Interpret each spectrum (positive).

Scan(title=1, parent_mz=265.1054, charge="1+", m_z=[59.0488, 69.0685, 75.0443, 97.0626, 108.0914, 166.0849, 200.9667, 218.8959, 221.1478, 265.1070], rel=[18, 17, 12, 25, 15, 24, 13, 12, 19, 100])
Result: No confident formula. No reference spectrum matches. Observed at 12.1 min.

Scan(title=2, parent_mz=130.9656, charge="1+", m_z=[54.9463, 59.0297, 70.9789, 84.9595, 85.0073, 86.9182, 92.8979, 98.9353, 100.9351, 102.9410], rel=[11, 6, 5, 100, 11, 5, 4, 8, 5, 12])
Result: Reads as inorganic or metal-containing ion. (p = 0.80). Observed at 12.0 min.

Scan(title=3, parent_mz=290.2697, charge="1+", m_z=[55.0528, 69.0706, 71.0888, 83.0867, 106.0857, 118.0862, 178.1059, 272.2578, 273.2632, 290.2700], rel=[7, 5, 6, 14, 12, 29, 4, 42, 4, 100], assignment=["", "C5H9+", "", "", "C4H12NO2+", "C5H12NO2+", "", "C16H34NO2+", "", "C16H36NO3+ precursor"])
Result: C16H36NO3+; most likely C16H35NO3 as [M+H]+. No structure assigned. (p = 0.81). Observed at 11.7 min.
Structure candidates, most likely first: 16-hydroxypalmitic acid, O=C(O)CCCCCCCCCCCCCCCO as [M+NH4]+, p=0.07; 1-[bis(2-hydroxyethyl)amino]dodecan-2-ol, CCCCCCCCCCC(O)CN(CCO)CCO as [M+H]+, p=0.05; 3-[2-hydroxydodecyl(methyl)amino]propane-1,2-diol, CCCCCCCCCCC(O)CN(C)CC(O)CO as [M+H]+, p=0.03; none of these, p=0.85

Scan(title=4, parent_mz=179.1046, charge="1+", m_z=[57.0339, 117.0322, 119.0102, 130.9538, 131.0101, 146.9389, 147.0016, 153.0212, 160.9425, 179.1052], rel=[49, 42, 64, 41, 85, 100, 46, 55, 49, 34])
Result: Best ion formula, uncertain: C9H16NaO2+. This ion alone may not settle the call. Much of the strong signal is not assigned to this ion. Observed at 11.8 min.

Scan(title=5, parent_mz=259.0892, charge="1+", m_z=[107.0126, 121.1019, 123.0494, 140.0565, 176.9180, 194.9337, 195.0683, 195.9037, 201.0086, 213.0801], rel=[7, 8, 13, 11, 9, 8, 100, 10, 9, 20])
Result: No confident formula. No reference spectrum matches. Observed at 11.8 min.

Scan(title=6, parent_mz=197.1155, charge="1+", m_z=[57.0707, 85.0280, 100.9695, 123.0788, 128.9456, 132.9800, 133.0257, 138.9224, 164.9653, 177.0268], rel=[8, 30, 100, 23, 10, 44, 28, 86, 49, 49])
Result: No confident formula. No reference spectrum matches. Observed at 11.8 min.

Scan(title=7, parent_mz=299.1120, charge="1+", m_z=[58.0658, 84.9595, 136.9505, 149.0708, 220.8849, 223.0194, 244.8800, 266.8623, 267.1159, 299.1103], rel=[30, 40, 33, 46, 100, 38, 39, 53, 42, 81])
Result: No confident formula. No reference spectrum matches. Observed at 11.7 min.

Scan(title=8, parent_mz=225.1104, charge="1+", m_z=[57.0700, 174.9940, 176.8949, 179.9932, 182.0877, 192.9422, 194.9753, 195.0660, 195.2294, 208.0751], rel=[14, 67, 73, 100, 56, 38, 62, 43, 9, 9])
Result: Best ion formula, uncertain: C10H18NaO4+. This ion alone may not settle the call. Much of the strong signal is not assigned to this ion. Observed at 11.8 min.

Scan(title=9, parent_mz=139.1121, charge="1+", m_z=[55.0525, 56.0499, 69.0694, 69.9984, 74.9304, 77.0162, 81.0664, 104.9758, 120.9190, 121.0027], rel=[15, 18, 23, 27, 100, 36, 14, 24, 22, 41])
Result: Best ion formula, uncertain: C9H15O+. Much of the strong signal is not assigned to this ion. Observed at 11.8 min.

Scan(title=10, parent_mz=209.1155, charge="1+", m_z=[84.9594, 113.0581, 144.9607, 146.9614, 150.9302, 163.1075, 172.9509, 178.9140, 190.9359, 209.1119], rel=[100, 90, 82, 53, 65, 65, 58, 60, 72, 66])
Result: No confident formula. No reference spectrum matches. Observed at 11.6 min.

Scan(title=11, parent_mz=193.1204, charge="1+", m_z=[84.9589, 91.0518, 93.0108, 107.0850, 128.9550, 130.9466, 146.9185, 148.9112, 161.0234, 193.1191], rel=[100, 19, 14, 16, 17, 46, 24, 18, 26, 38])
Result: No confident formula. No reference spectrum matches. Observed at 11.7 min.

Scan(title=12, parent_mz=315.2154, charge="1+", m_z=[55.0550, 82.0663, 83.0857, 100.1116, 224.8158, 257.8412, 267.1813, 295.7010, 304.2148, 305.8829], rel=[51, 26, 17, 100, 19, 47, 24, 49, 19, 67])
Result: No confident formula. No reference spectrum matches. Observed at 12.0 min.

Scan(title=13, parent_mz=157.1227, charge="1+", m_z=[55.0543, 67.0531, 69.0696, 75.0259, 81.0684, 93.0688, 95.0861, 97.1003, 107.9508, 139.1152], rel=[24, 20, 100, 18, 32, 23, 43, 49, 24, 16], assignment=["C4H7+", "", "C5H9+", "", "", "", "C7H11+", "C7H13+", "", ""])
Result: Composition C9H17O2+; not identified further. A better scan would help confirm this. (p = 0.97). Observed at 11.8 min.

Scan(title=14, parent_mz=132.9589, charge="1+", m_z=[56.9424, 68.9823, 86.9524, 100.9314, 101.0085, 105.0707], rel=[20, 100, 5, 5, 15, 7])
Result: Reads as inorganic or metal-containing ion. (p = 0.80). Observed at 12.1 min.

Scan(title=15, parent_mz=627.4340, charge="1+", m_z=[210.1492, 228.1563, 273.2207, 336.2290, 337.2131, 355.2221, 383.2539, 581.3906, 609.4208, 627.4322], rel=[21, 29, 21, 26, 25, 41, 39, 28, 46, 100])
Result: Mass differences fit H2O to 609.4208, C2H6O to 581.3906. No confident formula. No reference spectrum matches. Observed at 11.9 min.

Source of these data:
Sample origin: Mus musculus
Mass spectrometer: 6545 Q-TOF LC/MS
Treatment: ARDS, sham treatment
Latitude and longitude as deposited: 40.00 N, 83.02 W
Health: ARDS
Material: bronchoalveolar lavage fluid
Extract: chloroform-methanol-water (1:3:1)
Dataset: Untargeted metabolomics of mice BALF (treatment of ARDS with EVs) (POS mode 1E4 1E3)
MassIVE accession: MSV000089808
